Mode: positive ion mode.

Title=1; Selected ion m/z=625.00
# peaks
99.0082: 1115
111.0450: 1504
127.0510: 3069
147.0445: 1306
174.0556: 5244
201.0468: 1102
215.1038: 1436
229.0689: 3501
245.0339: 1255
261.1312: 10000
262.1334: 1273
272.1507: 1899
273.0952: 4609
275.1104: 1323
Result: Likely inorganic or metal-containing ion. A better scan would help confirm this. Estimated probability 0.78. RT 2.7 min.

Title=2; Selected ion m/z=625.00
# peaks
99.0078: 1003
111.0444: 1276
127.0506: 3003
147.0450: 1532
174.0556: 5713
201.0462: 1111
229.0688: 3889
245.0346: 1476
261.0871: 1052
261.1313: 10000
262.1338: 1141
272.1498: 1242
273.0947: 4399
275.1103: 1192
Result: Likely inorganic or metal-containing ion. A better scan would help confirm this. Estimated probability 0.78. RT 2.7 min.

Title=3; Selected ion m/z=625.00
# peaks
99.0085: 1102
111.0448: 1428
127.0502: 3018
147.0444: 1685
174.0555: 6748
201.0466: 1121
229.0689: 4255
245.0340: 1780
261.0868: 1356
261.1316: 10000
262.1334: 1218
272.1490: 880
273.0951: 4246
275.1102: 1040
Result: Likely inorganic or metal-containing ion. A better scan would help confirm this. Estimated probability 0.78. RT 2.7 min.

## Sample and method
Source given for the study: cover crops
Run details: material: root exudate; setting: hydroponic; method: UPLC T3 column, positive mode, Q-TOF DIA
Dataset: CoverCrop RootExudates LCMS/MS DIA
Keywords: cover crops, root exudates
MassIVE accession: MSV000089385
